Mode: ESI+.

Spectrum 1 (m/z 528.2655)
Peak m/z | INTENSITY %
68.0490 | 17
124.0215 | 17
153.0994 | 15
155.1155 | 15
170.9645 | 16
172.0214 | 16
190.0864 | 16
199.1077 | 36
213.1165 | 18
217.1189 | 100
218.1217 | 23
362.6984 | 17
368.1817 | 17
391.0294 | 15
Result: By mass alone: 68.0490 C4H6N+. Retention 3.3 min.

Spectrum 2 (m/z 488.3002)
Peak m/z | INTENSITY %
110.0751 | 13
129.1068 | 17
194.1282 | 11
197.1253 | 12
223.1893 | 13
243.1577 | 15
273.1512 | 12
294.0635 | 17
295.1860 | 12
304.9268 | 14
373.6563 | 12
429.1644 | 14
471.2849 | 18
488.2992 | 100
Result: Ion formula probably C26H43NNaO6+. This scan alone may not settle the call. Some main peaks are unassigned, so the spectrum may be mixed. Retention 4.7 min.

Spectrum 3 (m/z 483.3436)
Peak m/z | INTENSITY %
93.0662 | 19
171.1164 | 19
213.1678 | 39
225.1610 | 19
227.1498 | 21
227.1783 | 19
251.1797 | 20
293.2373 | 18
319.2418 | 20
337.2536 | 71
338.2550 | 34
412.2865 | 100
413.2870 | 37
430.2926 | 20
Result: [M+NH4]+ of C26H43NO6, probably glycocholic acid, CC(CCC(=O)NCC(=O)O)C1CCC2C3C(O)CC4CC(O)CCC4(C)C3CC(O)C12C. Class: Steroids and steroid derivatives. Retention 5.0 min.
Possible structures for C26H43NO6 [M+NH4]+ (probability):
glycocholic acid, CC(CCC(=O)NCC(=O)O)C1CCC2C3C(O)CC4CC(O)CCC4(C)C3CC(O)C12C, p=0.77
none of these, p=0.23

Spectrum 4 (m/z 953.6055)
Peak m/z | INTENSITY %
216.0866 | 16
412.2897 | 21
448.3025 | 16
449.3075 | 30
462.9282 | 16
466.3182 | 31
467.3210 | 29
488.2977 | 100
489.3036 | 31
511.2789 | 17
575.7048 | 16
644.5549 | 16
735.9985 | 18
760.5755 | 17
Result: The ion is C52H86N2NaO12+. This scan alone may not settle the call. Retention 5.0 min.

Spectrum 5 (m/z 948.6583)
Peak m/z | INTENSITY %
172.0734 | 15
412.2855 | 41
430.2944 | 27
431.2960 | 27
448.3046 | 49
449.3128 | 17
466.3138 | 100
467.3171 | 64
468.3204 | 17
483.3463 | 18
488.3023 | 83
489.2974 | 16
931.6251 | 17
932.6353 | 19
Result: Ion formula probably C52H90N3O12+. Another ion of the same compound would help confirm this. Retention 5.0 min.

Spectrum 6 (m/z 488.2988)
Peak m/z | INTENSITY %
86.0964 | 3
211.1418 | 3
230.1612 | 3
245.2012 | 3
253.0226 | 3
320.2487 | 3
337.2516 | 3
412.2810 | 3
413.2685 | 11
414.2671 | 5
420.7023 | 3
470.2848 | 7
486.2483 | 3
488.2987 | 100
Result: Mass differences fit C2H5NO2 to 413.2685. Peaks explained: 470.2848 C26H41NNaO5+, 412.2810 C24H39NNaO3+, 86.0964 C5H12N+. [M+Na]+ of C26H43NO6; probably glycocholic acid, CC(CCC(=O)NCC(=O)O)C1CCC2C3C(O)CC4CC(O)CCC4(C)C3CC(O)C12C or a near isomer. Retention 5.1 min.

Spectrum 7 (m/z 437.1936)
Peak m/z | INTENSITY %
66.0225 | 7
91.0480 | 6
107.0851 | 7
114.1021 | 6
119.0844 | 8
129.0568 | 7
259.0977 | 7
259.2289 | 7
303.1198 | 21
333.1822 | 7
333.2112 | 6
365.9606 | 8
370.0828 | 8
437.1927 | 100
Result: Ion formula probably C24H30NaO6+. Retention 6.1 min.

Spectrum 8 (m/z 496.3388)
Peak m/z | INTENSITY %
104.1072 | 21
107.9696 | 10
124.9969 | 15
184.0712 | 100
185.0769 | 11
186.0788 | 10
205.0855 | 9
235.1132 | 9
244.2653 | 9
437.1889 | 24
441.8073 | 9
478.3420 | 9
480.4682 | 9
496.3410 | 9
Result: The ion is C24H51NO7P+. This scan alone may not settle the call. Retention 6.3 min.

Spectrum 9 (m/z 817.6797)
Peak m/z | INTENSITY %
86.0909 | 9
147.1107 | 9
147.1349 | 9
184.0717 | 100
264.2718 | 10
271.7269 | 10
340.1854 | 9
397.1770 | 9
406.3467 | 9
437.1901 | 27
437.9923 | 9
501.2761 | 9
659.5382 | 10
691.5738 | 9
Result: Likely the lipid PC O-38:2 (C46H90NO7P, [M+NH4]+). Retention 6.4 min.

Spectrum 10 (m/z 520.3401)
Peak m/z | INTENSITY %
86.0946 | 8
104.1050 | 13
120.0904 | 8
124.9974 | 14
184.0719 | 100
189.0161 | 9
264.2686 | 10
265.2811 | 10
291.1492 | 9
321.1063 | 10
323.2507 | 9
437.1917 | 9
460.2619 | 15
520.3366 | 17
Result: Tentatively the lipid LPC 18:2 (C26H50NO7P, [M+H]+). Retention 6.4 min.

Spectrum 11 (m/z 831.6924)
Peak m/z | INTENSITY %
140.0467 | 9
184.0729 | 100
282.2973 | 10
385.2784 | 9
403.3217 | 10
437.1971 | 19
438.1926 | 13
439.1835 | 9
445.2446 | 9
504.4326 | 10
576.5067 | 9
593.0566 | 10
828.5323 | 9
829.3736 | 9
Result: Ion formula probably C47H96N2O7P+. Retention 6.5 min.

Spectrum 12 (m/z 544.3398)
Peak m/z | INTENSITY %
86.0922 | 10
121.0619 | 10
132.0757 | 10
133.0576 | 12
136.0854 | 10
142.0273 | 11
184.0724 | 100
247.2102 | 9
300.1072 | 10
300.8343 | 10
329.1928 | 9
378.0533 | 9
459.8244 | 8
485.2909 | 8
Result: Tentatively the lipid LPC 20:4 (C28H50NO7P, [M+H]+). Retention 6.5 min.

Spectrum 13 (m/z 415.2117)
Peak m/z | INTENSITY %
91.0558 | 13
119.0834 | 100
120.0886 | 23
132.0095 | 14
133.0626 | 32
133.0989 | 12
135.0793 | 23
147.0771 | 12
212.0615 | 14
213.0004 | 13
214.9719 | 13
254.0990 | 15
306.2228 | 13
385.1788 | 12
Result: The ion is C24H31O6+. This scan alone may not settle the call. Some main peaks are unassigned, so the spectrum may be mixed. Retention 6.7 min.

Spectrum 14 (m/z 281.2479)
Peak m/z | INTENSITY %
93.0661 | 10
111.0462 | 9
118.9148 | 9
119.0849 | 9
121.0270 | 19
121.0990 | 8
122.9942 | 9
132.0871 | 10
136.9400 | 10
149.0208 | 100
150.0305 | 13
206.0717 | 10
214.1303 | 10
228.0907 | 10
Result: Ion formula probably C18H33O2+. Some main peaks are unassigned, so the spectrum may be mixed. Retention 6.8 min.

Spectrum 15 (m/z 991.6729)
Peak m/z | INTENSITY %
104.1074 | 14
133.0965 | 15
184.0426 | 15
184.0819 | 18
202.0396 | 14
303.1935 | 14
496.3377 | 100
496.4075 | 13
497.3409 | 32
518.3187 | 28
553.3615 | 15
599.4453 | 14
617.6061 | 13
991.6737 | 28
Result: Possibly a dimer of the ion at 496.3377. By mass alone: 133.0965 C5H13N2O2+, 104.1074 C5H14NO+. Retention 6.8 min.

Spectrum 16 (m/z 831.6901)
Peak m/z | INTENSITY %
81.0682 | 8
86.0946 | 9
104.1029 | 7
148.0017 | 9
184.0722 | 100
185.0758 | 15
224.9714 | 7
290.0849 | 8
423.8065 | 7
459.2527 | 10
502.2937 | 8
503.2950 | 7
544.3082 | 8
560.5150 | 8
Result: Ion formula probably C47H96N2O7P+. Retention 6.9 min.

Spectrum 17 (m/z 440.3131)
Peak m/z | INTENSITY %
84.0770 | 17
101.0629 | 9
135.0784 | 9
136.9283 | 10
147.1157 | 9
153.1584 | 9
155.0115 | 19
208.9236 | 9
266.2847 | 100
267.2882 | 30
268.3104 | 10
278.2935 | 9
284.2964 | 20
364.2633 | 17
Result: Ion formula probably C21H47NO6P+. Retention 6.9 min.

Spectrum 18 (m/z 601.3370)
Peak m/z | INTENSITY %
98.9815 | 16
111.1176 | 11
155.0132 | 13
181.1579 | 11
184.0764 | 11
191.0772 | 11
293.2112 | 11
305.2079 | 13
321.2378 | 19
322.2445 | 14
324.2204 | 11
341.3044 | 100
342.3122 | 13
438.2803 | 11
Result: Tentatively the lipid LPI 18:0 (C27H53O12P, [M+H]+). This scan alone may not settle the call. Retention 7.0 min.

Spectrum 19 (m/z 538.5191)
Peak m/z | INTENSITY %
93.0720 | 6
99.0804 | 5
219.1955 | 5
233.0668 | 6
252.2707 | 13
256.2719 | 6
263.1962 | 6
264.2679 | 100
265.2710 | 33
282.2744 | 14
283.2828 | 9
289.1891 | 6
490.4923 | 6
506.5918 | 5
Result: Tentatively the lipid Cer 34:1;O2 (C34H67NO3, [M+H]+). Retention 7.0 min.

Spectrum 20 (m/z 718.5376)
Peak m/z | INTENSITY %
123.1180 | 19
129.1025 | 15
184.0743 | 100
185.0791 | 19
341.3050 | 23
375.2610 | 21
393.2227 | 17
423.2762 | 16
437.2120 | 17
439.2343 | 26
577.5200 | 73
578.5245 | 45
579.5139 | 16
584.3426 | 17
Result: Mass differences fit C2H8NO4P to 577.5200. Peaks explained: 578.5245 C33H73NO4P+, 577.5200 C37H69O4+, 341.3050 C21H41O3+. The ion is C39H77NO8P+. Retention 7.1 min.

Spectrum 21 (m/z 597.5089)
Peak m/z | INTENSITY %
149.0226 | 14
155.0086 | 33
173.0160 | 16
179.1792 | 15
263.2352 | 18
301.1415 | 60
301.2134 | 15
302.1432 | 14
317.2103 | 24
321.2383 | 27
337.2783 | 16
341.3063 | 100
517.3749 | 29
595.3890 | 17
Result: Assigned ions: 341.3063 C21H41O3+, 317.2103 C20H29O3+, 263.2352 C18H31O+, 179.1792 C13H23+, 149.0226 C8H5O3+. Ion formula probably C36H69O6+. Retention 7.2 min.

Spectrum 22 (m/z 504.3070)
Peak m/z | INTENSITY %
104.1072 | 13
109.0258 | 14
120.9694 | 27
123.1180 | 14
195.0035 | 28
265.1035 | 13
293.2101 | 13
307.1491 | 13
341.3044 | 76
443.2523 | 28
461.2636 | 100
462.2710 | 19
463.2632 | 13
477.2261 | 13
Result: Likely the lipid LPE 18:0 (C23H48NO7P, [M+Na]+). Retention 7.3 min.

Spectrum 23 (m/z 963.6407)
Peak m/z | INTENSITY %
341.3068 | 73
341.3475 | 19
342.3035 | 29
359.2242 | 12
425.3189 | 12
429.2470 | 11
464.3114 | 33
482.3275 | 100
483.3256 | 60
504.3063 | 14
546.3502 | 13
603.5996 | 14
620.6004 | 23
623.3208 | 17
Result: The ion is C46H97N2O14P2+. This scan alone may not settle the call. Retention 7.3 min.

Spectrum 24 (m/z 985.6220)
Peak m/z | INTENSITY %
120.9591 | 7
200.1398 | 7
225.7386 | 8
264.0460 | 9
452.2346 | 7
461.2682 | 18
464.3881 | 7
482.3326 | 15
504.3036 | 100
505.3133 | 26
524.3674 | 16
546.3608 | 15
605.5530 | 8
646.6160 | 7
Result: Ion formula probably C46H96N2NaO14P2+. This scan alone may not settle the call. Retention 7.5 min.

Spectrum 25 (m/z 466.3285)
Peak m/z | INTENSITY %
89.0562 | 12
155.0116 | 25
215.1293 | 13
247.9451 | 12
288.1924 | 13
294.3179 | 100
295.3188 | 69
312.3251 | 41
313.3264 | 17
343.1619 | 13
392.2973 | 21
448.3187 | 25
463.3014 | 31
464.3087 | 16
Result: Mass differences fit H2O to 448.3187. The ion is C23H49NO6P+. This scan alone may not settle the call. Retention 7.5 min.

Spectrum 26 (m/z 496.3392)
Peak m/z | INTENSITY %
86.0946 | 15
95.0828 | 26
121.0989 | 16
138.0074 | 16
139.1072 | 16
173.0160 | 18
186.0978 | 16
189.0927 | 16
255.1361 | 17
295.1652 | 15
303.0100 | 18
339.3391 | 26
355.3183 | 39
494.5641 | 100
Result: Mass differences fit C2H8NO4P to 355.3183. Ion formula probably C24H51NO7P+. Retention 7.7 min.

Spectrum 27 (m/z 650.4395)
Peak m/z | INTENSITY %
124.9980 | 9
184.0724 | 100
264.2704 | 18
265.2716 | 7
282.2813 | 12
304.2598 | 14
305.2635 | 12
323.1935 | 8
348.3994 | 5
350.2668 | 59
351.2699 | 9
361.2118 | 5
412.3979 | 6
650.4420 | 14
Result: Likely the lipid PC 25:1;O (C33H64NO9P, [M+H]+). Retention 7.9 min.

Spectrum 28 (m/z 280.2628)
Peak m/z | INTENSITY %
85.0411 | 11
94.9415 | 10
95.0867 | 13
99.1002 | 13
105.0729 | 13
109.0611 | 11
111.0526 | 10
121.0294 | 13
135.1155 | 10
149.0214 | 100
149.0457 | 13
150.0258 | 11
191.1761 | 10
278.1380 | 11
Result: Ion formula probably C18H34NO+. Some main peaks are unassigned, so the spectrum may be mixed. Retention 8.0 min.

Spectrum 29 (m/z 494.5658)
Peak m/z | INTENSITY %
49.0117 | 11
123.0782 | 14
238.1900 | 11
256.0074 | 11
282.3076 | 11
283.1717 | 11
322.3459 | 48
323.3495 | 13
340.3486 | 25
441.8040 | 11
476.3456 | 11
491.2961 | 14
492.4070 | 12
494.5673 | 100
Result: Ion formula probably C34H72N+. Some main peaks are unassigned, so the spectrum may be mixed. Retention 8.3 min.

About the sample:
Species named by the depositors: Pseudomonas aeruginosa group
Mass spectrometer: maXis
Sample metadata: health: cystic fibrosis; material: sputum culture in artificial CF medium; setting: pH 8
Title: WinCF pH Experiments
